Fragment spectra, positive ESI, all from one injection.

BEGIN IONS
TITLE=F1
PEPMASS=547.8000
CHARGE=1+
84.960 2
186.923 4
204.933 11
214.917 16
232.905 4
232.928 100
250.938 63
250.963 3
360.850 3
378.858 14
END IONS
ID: Likely inorganic or metal-containing ion. Confidence 0.80. tR 7.8 min.

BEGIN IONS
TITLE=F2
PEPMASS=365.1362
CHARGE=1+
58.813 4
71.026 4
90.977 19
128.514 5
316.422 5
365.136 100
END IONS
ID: Ion formula C20H22NaO5+; adduct and structure open. This ion alone may not settle the call. tR 9.0 min.

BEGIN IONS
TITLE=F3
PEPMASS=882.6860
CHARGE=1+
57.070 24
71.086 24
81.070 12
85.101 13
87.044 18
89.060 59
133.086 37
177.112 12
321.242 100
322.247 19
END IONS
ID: Small ions: 89.060 C4H9O2+, 87.044 C4H7O2+, 85.101 C6H13+, 81.070 C6H9+, 71.086 C5H11+, 57.070 C4H9+. No confident formula. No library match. tR 5.6 min.

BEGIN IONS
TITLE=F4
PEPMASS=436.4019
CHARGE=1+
57.070 22 C4H9+
71.086 21 C5H11+
85.101 16 C6H13+
87.044 100 C4H7O2+
89.060 24
95.086 9 C7H11+
109.101 7 C8H13+
133.086 11
151.097 15 C6H15O4+
333.299 7 C19H41O4+ loss of C5H13NO
END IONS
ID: Tentatively 2-[2-[2-(2-hexadecoxyethoxy)ethoxy]ethoxy]ethanol, CCCCCCCCCCCCCCCCOCCOCCOCCOCCO or a related isomer (C24H50O5, [M+NH4]+). Class: Organooxygen compounds. Confidence 0.51. tR 5.2 min.
Possible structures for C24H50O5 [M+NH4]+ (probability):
2-[2-[2-(2-hexadecoxyethoxy)ethoxy]ethoxy]ethanol, CCCCCCCCCCCCCCCCOCCOCCOCCOCCO 36%
other 64%

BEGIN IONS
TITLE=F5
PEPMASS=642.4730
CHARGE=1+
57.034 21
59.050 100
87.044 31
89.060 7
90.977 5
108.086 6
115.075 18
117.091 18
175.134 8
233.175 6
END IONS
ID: Ranked ion formulas (unconfirmed): C39H64NO6+ (score 0.50, explains 69%). Assuming C39H64NO6+: fragment formulas: 233.175 C12H25O4+, 175.134 C9H19O3+, 117.091 C6H13O2+, 115.075 C6H11O2+, 87.044 C4H7O2+, 59.050 C3H7O+, 57.034 C3H5O+. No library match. tR 6.9 min.

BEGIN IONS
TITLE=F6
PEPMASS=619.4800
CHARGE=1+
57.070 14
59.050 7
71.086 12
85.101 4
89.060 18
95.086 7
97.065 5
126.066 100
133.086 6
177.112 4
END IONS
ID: Small ions: 95.086 C7H11+, 89.060 C4H9O2+, 71.086 C5H11+, 59.050 C3H7O+, 57.070 C4H9+. Ranked ion formulas (unconfirmed): C35H63N4O5+ (score 0.08, explains 100%). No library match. tR 5.9 min.

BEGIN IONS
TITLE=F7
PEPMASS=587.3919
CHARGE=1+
57.070 44 C4H9+
71.086 63 C5H11+
81.070 38 C6H9+
85.101 41 C6H13+
87.044 20 C4H7O2+
89.060 100
95.086 34 C7H11+
133.086 44
411.364 45 C29H47O+ loss of CH13KO7
587.394 38 precursor
END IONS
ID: Ion formula probably C30H60KO8+. This ion alone may not settle the call. Confidence 0.68. tR 5.6 min.

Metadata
Source: Homo sapiens
MS platform: Q Exactive
Material: arm skin swab
Method: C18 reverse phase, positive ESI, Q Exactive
Time: day 2
Extract: ethanol-water (9:1)
